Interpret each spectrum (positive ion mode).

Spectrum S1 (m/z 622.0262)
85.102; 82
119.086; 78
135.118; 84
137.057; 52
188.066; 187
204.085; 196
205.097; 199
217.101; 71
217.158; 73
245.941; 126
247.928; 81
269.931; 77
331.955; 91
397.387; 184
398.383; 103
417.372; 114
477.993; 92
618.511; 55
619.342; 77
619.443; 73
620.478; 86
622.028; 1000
Small ions: 119.086 C9H11+, 85.102 C6H13+. RT 10.8 min.

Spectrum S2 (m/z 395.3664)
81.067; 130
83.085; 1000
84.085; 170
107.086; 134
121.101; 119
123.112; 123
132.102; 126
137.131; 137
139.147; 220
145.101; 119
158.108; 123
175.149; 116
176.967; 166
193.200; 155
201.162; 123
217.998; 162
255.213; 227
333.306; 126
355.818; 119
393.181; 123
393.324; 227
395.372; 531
Small ions: 145.101 C11H13+, 139.147 C10H19+, 121.101 C9H13+, 107.086 C8H11+, 83.085 C6H11+. RT 10.9 min.

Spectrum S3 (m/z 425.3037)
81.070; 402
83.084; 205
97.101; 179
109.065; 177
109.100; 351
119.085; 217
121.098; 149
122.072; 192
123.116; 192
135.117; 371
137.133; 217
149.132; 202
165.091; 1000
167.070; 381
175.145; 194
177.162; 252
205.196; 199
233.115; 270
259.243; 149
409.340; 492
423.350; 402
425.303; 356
Ion formula probably C28H41O3+. A better scan would help confirm this. RT 10.9 min.
Peak assignments: 81.070: C6H9+; 83.084: C6H11+; 97.101: C7H13+; 109.065: C7H9O+; 109.100: C8H13+; 119.085: C9H11+; 122.072: C8H10O+•; 123.116: C9H15+; 135.117: C10H15+; 149.132: C11H17+; 165.091: C10H13O2+; 167.070: C9H11O3+; 177.162: C13H21+; 233.115: C14H17O3+ (loss of C14H24); 425.303: precursor

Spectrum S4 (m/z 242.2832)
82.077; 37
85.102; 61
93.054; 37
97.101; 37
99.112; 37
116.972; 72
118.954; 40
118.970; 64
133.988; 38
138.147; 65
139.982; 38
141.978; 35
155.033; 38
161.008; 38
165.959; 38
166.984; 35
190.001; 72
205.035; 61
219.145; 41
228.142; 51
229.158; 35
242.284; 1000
Ion formula probably C16H36N+. RT 10.9 min.

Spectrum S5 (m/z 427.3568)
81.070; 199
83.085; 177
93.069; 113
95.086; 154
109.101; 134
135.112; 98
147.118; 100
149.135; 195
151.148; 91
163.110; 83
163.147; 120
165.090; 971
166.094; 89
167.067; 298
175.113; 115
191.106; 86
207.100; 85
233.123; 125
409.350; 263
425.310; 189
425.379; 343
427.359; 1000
Small ions: 163.147 C12H19+, 151.148 C11H19+, 109.101 C8H13+, 95.086 C7H11+, 83.085 C6H11+, 81.070 C6H9+. RT 10.9 min.

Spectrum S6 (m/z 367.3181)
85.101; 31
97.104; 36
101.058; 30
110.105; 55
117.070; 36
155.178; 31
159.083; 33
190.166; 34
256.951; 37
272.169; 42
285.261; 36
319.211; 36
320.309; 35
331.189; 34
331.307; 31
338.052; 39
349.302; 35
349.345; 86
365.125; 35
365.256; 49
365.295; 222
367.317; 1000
Composition C21H44NaO3+; not identified further. Another ion of the same compound would help confirm this. RT 10.9 min.

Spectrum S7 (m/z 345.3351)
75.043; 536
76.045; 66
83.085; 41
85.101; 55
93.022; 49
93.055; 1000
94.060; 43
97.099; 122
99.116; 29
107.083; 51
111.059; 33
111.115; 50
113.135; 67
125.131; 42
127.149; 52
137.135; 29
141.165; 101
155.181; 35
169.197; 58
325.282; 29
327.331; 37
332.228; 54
Probably MG O-18:0, C21H44O3, as [M+H]+. RT 10.9 min.
Peak assignments: 75.043: C3H7O2+; 83.085: C6H11+; 85.101: C6H13+; 93.055: C3H9O3+; 111.115: C8H15+; 125.131: C9H17+; 127.149: C9H19+

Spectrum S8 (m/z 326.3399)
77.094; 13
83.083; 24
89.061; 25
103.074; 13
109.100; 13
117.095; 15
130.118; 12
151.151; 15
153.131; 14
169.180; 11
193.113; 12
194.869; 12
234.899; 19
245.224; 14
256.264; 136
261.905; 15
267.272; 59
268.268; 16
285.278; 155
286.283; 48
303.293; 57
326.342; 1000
Ion formula probably C21H44NO+. A better scan would help confirm this. RT 11.0 min.

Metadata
Organism or sample type: Mus musculus
MS platform: Bruker impact HD (Q-TOF)
Preparation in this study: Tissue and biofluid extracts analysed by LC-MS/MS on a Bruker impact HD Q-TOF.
Sample metadata: material: feces; treatment: saline (vehicle control); time: embryonic day 17.5
Project: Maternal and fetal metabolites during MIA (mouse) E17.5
Tags: Microbiome, pregnancy, fetomaternal
